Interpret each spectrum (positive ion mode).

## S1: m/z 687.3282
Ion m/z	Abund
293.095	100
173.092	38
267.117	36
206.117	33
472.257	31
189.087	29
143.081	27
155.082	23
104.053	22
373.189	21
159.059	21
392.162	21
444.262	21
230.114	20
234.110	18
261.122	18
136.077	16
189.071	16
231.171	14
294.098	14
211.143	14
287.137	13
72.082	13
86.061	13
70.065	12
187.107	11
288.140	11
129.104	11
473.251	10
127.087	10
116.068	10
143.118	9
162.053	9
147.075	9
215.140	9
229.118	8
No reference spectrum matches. No confident formula. Fragments with one fitting formula: 173.092 C7H13N2O3+, 155.082 C7H11N2O2+, 143.118 C7H15N2O+, 143.081 C6H11N2O2+, 127.087 C6H11N2O+, 70.065 C4H8N+. Retention time: 3.5 min.

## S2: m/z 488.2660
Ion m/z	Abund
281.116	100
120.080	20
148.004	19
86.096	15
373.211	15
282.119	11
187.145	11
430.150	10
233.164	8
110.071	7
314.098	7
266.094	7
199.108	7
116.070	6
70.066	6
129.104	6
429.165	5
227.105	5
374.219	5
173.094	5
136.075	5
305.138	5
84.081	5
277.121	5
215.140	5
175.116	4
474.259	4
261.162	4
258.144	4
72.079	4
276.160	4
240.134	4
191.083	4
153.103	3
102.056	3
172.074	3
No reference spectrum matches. No confident formula. Fragments with one fitting formula: 86.096 C5H12N+, 70.066 C4H8N+. Commonly read as 86.096 (leucine or isoleucine immonium), though other structures fit. Retention time: 3.6 min.

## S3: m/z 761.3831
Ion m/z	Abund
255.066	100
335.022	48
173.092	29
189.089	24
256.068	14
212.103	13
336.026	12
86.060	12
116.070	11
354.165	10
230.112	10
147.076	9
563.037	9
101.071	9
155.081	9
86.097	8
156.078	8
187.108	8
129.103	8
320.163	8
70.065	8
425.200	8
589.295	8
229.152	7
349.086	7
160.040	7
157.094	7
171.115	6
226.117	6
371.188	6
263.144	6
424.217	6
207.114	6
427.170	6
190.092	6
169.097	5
Best ion formula, uncertain: C35H53N8O11+. A better scan would help confirm this. Confidence 0.74. Retention time: 3.6 min.

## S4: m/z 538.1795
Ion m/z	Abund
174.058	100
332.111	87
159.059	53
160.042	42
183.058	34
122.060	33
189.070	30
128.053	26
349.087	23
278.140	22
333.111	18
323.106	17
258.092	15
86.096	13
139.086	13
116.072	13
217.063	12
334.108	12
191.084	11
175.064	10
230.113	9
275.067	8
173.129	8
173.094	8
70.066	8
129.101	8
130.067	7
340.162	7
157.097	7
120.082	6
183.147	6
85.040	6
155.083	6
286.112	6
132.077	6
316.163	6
Likely formula C23H31N5O6S2 ([M+H]+, ion C23H32N5O6S2+). Confidence 0.90. Retention time: 3.6 min.
Possible structures for C23H31N5O6S2 [M+H]+ (probability): CC1(C)SC(CNC(=O)C2N3C(=O)C(NC(=O)C(N)c4ccc(O)cc4)C3SC2(C)C)NC1C(=O)O (in silico) 23%; other 77%

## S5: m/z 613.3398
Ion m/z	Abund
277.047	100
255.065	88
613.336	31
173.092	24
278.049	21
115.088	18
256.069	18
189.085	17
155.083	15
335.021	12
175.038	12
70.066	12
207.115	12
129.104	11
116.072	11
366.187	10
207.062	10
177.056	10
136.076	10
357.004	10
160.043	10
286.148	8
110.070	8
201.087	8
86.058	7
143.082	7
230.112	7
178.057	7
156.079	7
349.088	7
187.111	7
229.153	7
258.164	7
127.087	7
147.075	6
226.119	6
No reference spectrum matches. No confident formula. Fragments with one fitting formula: 173.092 C7H13N2O3+, 143.082 C6H11N2O2+, 136.076 C8H10NO+, 127.087 C6H11N2O+. Retention time: 3.7 min.

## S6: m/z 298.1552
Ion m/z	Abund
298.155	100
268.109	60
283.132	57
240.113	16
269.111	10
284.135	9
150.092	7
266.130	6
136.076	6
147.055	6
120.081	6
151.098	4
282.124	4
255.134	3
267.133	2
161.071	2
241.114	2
[M+H]+ of C17H19N3O2; best candidate, uncertain: COc1ccc2nc(Cc3ncc(C)c(OC)c3C)[nH]c2c1. Confidence 0.52. Retention time: 3.6 min.
Possible structures for C17H19N3O2 [M+H]+ (probability): COc1ccc2nc(Cc3ncc(C)c(OC)c3C)[nH]c2c1 52%; C=C1C(C)=C(OC)C(C)=CN1c1nc2ccc(OC)cc2[nH]1 16%; COc1ccc2c(c1)=NC(C)(c1ncc(C)c(OC)c1C)N=2 4%; other 28%

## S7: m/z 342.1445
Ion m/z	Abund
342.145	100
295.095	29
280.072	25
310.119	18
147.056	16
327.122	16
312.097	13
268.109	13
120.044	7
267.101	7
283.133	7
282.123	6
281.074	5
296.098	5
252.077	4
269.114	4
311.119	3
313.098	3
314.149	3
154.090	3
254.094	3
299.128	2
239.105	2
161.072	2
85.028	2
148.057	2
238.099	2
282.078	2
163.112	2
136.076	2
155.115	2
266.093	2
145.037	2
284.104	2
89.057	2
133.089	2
Best ion formula, uncertain: C18H20N3O4+. Confidence 0.65. Retention time: 3.8 min.

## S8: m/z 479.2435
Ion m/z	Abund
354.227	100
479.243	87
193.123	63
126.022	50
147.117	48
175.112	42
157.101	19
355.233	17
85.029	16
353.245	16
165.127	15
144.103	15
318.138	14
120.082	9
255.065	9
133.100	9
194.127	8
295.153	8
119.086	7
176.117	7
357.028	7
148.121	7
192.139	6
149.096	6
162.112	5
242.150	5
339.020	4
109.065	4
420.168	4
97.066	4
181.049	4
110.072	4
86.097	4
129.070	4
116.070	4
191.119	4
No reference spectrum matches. No confident formula. Fragments with one fitting formula: 157.101 C12H13+, 149.096 C10H13O+, 147.117 C11H15+, 85.029 C4H5O2+. Retention time: 3.7 min.

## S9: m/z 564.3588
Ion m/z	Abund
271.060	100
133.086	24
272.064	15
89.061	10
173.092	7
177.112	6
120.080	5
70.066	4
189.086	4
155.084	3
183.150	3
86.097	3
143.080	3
Best ion formula, uncertain: C24H54NO13+. Retention time: 3.6 min.

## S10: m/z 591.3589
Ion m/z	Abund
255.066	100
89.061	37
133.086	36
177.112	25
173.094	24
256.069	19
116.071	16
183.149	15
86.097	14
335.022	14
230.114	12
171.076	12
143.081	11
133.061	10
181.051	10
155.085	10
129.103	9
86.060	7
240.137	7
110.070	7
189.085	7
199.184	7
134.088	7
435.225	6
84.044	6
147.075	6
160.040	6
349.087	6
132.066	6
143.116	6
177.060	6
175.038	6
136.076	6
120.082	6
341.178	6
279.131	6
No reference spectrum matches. No confident formula. Fragments with one fitting formula: 136.076 C8H10NO+, 133.086 C6H13O3+, 129.103 C6H13N2O+, 116.071 C5H10NO2+, 86.097 C5H12N+, 86.060 C4H8NO+, 84.044 C4H6NO+. Commonly read as 133.086 (polyethylene glycol unit), though other structures fit. Retention time: 3.6 min.

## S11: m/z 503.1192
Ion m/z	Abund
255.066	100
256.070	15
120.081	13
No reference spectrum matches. Candidate ion formulas, none certain: C22H25ClN2NaO8+ 0.19. Fragments with one fitting formula: 120.081 C8H10N+. Retention time: 3.6 min.

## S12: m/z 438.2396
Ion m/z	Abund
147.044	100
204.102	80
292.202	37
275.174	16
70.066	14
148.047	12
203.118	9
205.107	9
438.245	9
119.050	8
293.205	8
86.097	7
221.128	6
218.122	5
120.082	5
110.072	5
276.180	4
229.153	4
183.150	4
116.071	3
[M+H]+ of C25H31N3O4; best candidate, uncertain: Dicoumaroyl Spermidine, O=C(C=Cc1ccc(O)cc1)NCCCCNCCCNC(=O)C=Cc1ccc(O)cc1. Confidence 0.50. Retention time: 3.5 min.
Possible structures for C25H31N3O4 [M+H]+ (probability): Dicoumaroyl Spermidine, O=C(C=Cc1ccc(O)cc1)NCCCCNCCCNC(=O)C=Cc1ccc(O)cc1 50%; O=C1CC(c2ccc(O)cc2)NCCCN(C(=O)C=Cc2ccc(O)cc2)CCCCN1 9%; O=C1CC(c2ccc(O)cc2)NCCCCN(C(=O)C=Cc2ccc(O)cc2)CCCN1 (in silico) 3%; other 38%

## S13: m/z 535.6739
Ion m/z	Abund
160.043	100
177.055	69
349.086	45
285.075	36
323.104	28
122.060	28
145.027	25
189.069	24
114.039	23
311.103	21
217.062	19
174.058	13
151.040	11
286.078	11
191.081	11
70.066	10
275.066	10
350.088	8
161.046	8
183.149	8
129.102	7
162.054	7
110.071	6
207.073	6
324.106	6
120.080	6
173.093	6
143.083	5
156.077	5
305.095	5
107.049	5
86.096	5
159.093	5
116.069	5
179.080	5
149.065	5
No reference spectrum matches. No confident formula. Fragments with one fitting formula: 156.077 C6H10N3O2+, 129.102 C6H13N2O+, 122.060 C7H8NO+, 120.080 C8H10N+, 110.071 C5H8N3+, 107.049 C7H7O+, 86.096 C5H12N+. Retention time: 3.7 min.

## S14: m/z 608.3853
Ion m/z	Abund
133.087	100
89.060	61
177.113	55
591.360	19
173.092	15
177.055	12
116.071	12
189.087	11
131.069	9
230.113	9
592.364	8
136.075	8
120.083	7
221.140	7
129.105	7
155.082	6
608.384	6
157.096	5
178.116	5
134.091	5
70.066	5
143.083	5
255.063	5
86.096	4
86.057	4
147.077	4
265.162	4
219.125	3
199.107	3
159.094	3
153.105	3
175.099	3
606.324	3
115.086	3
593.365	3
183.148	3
[M+NH4]+ of C26H54O14; best candidate, uncertain: HO-PEG13-OH, OCCOCCOCCOCCOCCOCCOCCOCCOCCOCCOCCOCCOCCO. A better scan would help confirm this. Confidence 0.62. Retention time: 3.6 min.
Possible structures for C26H54O14 [M+NH4]+ (probability): HO-PEG13-OH, OCCOCCOCCOCCOCCOCCOCCOCCOCCOCCOCCOCCOCCO 62%; other 38%

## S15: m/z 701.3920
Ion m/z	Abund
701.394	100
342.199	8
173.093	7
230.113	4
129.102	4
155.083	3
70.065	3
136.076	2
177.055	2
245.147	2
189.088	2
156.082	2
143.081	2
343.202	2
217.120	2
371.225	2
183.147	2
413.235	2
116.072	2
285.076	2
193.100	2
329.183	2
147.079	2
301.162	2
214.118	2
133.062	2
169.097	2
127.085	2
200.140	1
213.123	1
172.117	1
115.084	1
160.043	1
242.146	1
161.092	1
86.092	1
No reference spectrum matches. No confident formula. Fragments with one fitting formula: 173.093 C7H13N2O3+, 169.097 C8H13N2O2+, 161.092 C6H13N2O3+, 136.076 C8H10NO+, 129.102 C6H13N2O+. Commonly read as 136.076 (tyrosine immonium), though other structures fit. Retention time: 3.8 min.

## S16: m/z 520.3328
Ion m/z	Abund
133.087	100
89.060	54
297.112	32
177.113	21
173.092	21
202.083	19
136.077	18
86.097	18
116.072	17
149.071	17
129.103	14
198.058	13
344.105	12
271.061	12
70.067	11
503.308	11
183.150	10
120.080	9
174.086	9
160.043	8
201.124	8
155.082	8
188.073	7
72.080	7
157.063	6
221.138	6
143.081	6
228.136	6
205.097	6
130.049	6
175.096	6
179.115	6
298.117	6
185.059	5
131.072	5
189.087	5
Likely undecaethylene glycol, OCCOCCOCCOCCOCCOCCOCCOCCOCCOCCOCCO (C22H46O12, [M+NH4]+). Confidence 0.85. Retention time: 3.5 min.
Possible structures for C22H46O12 [M+NH4]+ (probability): undecaethylene glycol, OCCOCCOCCOCCOCCOCCOCCOCCOCCOCCOCCO 85%; CCOC(O)COCCOCCOCCOCCOCCOCCOCCOCCOCCO 5%; other 10%

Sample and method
Sample origin: Acinonyx jubatus
MS platform: maXis
Health: healthy
Treatment: original diet (Special Beef)
Method: C18 positive ESI maXis
Material: feces
Data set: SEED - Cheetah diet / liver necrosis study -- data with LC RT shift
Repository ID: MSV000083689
